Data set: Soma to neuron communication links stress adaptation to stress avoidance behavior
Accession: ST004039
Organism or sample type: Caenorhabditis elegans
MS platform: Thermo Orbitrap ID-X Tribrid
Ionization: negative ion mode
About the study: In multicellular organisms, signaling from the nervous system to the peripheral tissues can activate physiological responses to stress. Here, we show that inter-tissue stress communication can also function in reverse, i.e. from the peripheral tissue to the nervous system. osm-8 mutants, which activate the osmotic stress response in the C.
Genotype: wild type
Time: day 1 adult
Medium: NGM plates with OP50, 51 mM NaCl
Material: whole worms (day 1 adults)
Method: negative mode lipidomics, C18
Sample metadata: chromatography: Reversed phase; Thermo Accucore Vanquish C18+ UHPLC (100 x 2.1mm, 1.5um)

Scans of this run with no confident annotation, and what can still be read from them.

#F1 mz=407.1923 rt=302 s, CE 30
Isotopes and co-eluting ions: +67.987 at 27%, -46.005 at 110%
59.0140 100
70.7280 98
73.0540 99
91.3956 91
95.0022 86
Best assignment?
Best ion formula, uncertain: C18H31O10-. A better scan would help confirm this. Much of the strong signal is not assigned to this ion.

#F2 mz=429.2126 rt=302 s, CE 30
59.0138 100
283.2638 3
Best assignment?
Best ion formula, uncertain: C21H33O9-. The spectrum may be mixed.
Assigned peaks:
  59.0138 C2H3O2-

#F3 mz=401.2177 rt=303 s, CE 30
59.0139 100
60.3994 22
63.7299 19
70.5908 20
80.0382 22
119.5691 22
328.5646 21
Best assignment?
The ion is C20H33O8-. A better scan would help confirm this. Much of the strong signal is not assigned to this ion. The spectrum may be mixed.

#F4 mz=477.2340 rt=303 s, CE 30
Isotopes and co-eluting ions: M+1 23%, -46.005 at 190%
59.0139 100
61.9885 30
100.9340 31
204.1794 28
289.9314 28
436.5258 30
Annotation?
Best ion formula, uncertain: C22H37O11-. A better scan would help confirm this. Much of the strong signal is not assigned to this ion.

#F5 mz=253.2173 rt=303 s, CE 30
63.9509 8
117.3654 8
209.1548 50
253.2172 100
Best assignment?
The ion is C16H29O2-. A better scan would help confirm this. The spectrum may be mixed.
Assigned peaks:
  209.1548 C13H21O2- (loss of C3H8)
  253.2172 C16H29O2- precursor

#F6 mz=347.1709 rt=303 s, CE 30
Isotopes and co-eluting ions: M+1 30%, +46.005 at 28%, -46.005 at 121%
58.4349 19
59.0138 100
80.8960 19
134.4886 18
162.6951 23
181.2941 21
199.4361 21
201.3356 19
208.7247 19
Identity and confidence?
The ion is C16H27O8-. A better scan would help confirm this. Much of the strong signal is not assigned to this ion.

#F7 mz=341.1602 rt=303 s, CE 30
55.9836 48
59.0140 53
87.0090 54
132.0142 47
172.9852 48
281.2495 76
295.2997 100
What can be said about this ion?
Best ion formula, uncertain: C17H25O7-. A better scan would help confirm this. The spectrum may be mixed.

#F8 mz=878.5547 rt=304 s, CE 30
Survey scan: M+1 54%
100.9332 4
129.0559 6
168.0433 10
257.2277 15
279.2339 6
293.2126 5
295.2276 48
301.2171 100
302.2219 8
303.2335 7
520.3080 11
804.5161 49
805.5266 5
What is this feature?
Ion C48H81NO11P-, likely [M+CH3COO]- of C46H78NO9P; structure open. Likely class: Glycerophospholipids.
Assigned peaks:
  129.0559 C6H9O3-
  168.0433 C4H11NO4P-
  257.2277 C19H29-
  279.2339 C18H31O2-
  293.2126 C18H29O3-
  295.2276 C18H31O3-
  301.2171 C20H29O2-
  303.2335 C20H31O2-

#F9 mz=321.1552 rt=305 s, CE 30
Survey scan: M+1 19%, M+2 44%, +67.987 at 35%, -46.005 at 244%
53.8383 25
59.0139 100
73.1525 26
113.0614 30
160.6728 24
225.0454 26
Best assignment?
The ion is C14H25O8-.
Assigned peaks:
  59.0139 C2H3O2-
  113.0614 C6H9O2-

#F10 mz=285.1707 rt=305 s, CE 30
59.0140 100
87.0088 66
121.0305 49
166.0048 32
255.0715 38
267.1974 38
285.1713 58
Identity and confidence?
Best ion formula, uncertain: C15H25O5-. A better scan would help confirm this. The spectrum may be mixed.
Assigned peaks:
  59.0140 C2H3O2-
  87.0088 C3H3O3-
  121.0305 C7H5O2-
  285.1713 C15H25O5- precursor

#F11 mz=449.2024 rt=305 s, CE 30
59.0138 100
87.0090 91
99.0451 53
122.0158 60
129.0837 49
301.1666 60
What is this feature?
Best ion formula, uncertain: C20H33O11-. A better scan would help confirm this. The spectrum may be mixed.
Assigned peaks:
  59.0138 C2H3O2-
  87.0090 C3H3O3-
  99.0451 C5H7O2-
  301.1666 C15H25O6-

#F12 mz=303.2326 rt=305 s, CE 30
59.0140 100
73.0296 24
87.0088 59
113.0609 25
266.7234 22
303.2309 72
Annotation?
Unassigned. The spectrum may be mixed.

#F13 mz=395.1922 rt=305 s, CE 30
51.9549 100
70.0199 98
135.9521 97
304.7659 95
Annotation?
Best ion formula, uncertain: C17H31O10-. Another ion of the same compound would help confirm this. Much of the strong signal is not assigned to this ion. The spectrum may be mixed.

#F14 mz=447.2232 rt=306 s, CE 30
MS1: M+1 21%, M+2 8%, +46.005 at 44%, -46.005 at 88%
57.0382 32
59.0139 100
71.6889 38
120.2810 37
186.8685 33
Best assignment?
Best ion formula, uncertain: C21H35O10-. Much of the strong signal is not assigned to this ion.

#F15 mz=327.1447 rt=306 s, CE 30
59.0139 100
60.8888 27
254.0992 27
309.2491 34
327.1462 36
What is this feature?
Best ion formula, uncertain: C16H23O7-. The spectrum may be mixed.
Assigned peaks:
  59.0139 C2H3O2-
  327.1462 C16H23O7- precursor
